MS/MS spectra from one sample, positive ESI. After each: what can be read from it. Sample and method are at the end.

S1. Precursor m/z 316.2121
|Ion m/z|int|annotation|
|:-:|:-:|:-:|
|84.0809|5|C5H10N+|
|85.0649|6|C5H9O+|
|99.0441|4|C5H7O2+|
|102.0914|6|C5H12NO+|
|115.0391|5|C5H7O3+|
|123.1169|4|C9H15+|
|159.0653|24|C7H11O4+|
|176.0918|23|C7H14NO4+|
|216.1233|93|C10H18NO4+|
|217.1266|13||
|316.2116|100|C16H30NO5+ precursor|
What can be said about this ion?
Tentatively COC(=O)CCC(=O)OCCN1C(C)(C)CC(O)CC1(C)C (C16H29NO5, [M+H]+). Eluted at 1.4 min.
Ranked candidates for C16H29NO5 [M+H]+: COC(=O)CCC(=O)OCCN1C(C)(C)CC(O)CC1(C)C 0.66; C=C(CC(=O)OC)OOCCN1C(C)(C)CC(O)CC1(C)C 0.06; COC(=O)CCC(=O)OCCN1C(C)(C)CCC(O)C1(C)C 0.03; other 0.25

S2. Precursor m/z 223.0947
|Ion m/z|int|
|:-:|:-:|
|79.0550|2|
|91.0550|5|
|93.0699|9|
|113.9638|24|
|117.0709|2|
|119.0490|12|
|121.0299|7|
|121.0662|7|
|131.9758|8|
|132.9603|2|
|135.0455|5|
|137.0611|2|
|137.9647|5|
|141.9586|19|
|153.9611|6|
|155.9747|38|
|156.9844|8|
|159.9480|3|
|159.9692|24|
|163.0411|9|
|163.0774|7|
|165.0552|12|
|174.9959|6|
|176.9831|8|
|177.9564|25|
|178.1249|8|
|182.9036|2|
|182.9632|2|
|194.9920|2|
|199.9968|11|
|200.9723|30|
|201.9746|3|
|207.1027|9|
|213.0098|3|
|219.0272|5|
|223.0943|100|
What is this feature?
Tentative composition C10H16NaO4+. This scan alone may not settle the call. Some main peaks are unassigned, so the spectrum may be mixed. Eluted at 1.4 min.

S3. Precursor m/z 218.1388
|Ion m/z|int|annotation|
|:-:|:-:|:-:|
|99.0441|29|C5H7O2+|
|123.0819|10||
|127.0766|7||
|137.0978|7||
|155.1089|12||
|161.0615|6||
|165.0913|26|C10H13O2+ loss of 2 H2O + NH3|
|172.9528|20||
|176.9731|4||
|183.1016|100|C10H15O3+ loss of H2O + NH3|
|184.1055|17||
|190.9655|8||
|194.9435|67||
|195.9459|10||
|196.9405|12||
Identity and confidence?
C10H20NO4+; most likely C10H16O4 as [M+NH4]+. No structure assigned. This scan alone may not settle the call. Eluted at 1.5 min.

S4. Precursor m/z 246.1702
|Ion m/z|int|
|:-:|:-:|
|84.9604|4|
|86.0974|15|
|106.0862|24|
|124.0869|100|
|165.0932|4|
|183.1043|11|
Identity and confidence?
Tentative composition C12H24NO4+. This spectrum alone may not be enough to confirm it. Eluted at 1.5 min.

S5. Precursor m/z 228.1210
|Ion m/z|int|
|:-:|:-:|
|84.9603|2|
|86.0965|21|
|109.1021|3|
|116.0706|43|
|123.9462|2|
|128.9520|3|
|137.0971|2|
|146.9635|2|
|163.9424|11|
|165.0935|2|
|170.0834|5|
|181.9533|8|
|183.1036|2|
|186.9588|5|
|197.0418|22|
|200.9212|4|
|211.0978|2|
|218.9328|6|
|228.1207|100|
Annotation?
Fragments with one fitting formula: 116.0706 C5H10NO2+, 86.0965 C5H12N+. Eluted at 1.5 min.

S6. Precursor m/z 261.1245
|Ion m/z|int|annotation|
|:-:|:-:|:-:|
|84.9606|18||
|89.0364|4||
|90.9776|20||
|98.0611|17||
|107.0501|17|C7H7O+|
|116.0534|7||
|123.0813|5|C8H11O+|
|136.0757|99|C8H10NO+|
|137.0807|9||
|155.0829|9||
|192.9106|4||
|205.1240|5||
|237.9120|34||
|255.9212|7||
|261.1246|100|C14H17N2O3+ precursor|
What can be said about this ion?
[M+H]+ of C14H16N2O3; probably cyclo(tyrosyl-prolyl), O=C1NC(Cc2ccc(O)cc2)C(=O)N2CCCC12 or a near isomer. Eluted at 1.5 min.
Ranked candidates for C14H16N2O3 [M+H]+: cyclo(tyrosyl-prolyl), O=C1NC(Cc2ccc(O)cc2)C(=O)N2CCCC12 0.80; O=C1NC2CCCN(C2=O)C1Cc1ccc(O)cc1 0.05; other 0.15

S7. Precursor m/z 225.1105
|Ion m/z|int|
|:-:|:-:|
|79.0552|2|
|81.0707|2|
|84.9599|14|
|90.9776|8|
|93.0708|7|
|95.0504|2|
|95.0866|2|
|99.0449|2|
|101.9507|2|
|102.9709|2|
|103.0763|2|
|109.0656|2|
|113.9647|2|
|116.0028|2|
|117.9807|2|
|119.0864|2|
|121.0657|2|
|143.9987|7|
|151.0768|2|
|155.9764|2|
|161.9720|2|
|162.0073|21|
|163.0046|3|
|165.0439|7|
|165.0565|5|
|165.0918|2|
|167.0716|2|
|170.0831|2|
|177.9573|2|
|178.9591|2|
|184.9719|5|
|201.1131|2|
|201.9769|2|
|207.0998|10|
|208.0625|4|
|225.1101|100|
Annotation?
Tentative composition C10H18NaO4+. This scan alone may not settle the call. Eluted at 1.5 min.

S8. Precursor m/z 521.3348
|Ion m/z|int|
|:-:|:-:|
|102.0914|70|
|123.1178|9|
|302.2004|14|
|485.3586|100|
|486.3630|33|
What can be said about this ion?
Neutral losses: HCl to 485.3586. Fragments with one fitting formula: 123.1178 C9H15+, 102.0914 C5H12NO+. Eluted at 1.6 min.

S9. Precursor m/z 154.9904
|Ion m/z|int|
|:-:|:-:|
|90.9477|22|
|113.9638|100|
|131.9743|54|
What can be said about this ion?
Likely iron adduct ion: FeC4H7N2O+. Eluted at 1.6 min.

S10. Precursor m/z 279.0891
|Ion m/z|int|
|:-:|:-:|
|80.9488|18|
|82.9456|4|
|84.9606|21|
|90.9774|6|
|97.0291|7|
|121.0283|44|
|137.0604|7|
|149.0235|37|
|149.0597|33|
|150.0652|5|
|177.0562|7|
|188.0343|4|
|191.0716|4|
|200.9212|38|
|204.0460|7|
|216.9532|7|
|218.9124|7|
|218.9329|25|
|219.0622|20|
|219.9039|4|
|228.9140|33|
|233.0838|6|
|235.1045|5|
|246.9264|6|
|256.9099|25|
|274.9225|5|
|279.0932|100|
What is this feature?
Neutral losses: CH2O2 to 233.0838. Fragments with one fitting formula: 137.0604 C8H9O2+, 97.0291 C5H5O2+. Eluted at 1.6 min.

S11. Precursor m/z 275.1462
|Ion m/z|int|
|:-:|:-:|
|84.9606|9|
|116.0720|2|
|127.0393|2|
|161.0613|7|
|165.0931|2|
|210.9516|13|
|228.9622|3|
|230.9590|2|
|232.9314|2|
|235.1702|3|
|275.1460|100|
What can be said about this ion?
Tentative composition C11H24NaO6+. Another ion of the same compound would help confirm this. Eluted at 1.6 min.

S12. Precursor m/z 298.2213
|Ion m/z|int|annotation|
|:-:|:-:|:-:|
|84.9605|9||
|86.0972|30||
|87.0449|6|C4H7O2+|
|89.0598|100|C4H9O2+|
|95.0861|7|C7H11+|
|103.0761|6|C5H11O2+|
|115.0399|6|C5H7O3+|
|116.0707|65||
|119.0869|5||
|121.1023|7||
|133.0857|47|C6H13O3+|
|136.0626|8||
|157.1355|28||
|177.1147|28||
|197.1301|10||
|200.9213|9||
|218.9317|7||
|228.9166|7||
|232.9306|6||
|253.1429|9||
|253.1687|34||
|275.8835|7||
|281.1395|6||
|283.1262|6||
|283.1791|33||
Identity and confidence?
Tentative composition C13H32NO6+. This scan alone may not settle the call. Eluted at 1.6 min.

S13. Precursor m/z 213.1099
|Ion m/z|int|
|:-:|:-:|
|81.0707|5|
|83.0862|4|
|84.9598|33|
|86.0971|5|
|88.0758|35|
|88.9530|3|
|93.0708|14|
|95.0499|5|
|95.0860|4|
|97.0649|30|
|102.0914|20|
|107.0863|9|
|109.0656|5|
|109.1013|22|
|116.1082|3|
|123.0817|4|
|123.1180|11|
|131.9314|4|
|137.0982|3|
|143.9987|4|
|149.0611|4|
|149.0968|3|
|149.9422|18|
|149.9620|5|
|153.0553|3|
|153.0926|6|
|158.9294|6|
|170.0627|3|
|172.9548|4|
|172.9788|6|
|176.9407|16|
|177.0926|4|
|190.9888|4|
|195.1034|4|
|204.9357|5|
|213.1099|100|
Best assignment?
Fragments with one fitting formula: 153.0553 C8H9O3+, 102.0914 C5H12NO+, 88.0758 C4H10NO+, 83.0862 C6H11+. Eluted at 1.6 min.

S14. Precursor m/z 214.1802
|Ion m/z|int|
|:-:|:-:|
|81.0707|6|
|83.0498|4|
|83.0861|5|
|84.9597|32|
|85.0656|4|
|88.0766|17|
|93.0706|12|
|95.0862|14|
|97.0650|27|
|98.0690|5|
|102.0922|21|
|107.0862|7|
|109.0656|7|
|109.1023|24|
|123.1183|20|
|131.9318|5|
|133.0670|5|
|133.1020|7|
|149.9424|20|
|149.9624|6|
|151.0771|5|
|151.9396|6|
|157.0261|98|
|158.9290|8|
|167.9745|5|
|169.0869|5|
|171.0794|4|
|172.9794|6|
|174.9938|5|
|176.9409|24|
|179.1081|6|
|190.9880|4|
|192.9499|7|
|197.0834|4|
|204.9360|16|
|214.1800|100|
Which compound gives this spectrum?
The ion is C12H24NO2+. Eluted at 1.6 min.

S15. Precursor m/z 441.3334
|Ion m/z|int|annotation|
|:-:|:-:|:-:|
|81.0706|5|C6H9+|
|84.0814|4|C5H10N+|
|102.0914|100|C5H12NO+|
|103.0956|10||
|123.1182|5||
|140.0701|5|C7H10NO2+|
|140.1448|5||
|441.3326|71|C24H45N2O5+ precursor|
Best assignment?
C24H45N2O5+; most likely C24H44N2O5 as [M+H]+. No structure assigned. Class: Piperidines. Eluted at 1.6 min.
Ranked candidates for C24H44N2O5 [M+H]+: CC1(C)CC(OC(=O)CCC(=O)OC2CC(C)(C)N(CCO)C(C)(C)C2)CC(C)(C)N1 (in silico) 0.16; other 0.84

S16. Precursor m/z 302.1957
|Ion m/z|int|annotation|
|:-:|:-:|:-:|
|84.9602|6||
|86.0966|24|C5H12N+|
|102.0923|13|C5H12NO+|
|137.0598|100|C8H9O2+|
|138.0645|4||
|157.1357|12||
|185.1304|7||
|302.1997|6|C15H28NO5+ precursor|
Which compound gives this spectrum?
Tentative composition C15H28NO5+. This scan alone may not settle the call. Eluted at 1.7 min.
Ranked candidates for C15H27NO5 [M+H]+: CC1(C)CC(OC(=O)CCC(=O)O)CC(C)(C)N1CCO 0.11; CCON1C(C)(C)CC(OC(=O)CCC(=O)O)CC1(C)C 0.03; other 0.86

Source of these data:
Organism or sample type: Zea mays
Instrument: Q-Exactive
Preparation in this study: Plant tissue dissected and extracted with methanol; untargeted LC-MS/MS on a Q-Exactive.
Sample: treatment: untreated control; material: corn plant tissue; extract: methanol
Title: Corn-Bacillus Interaction V
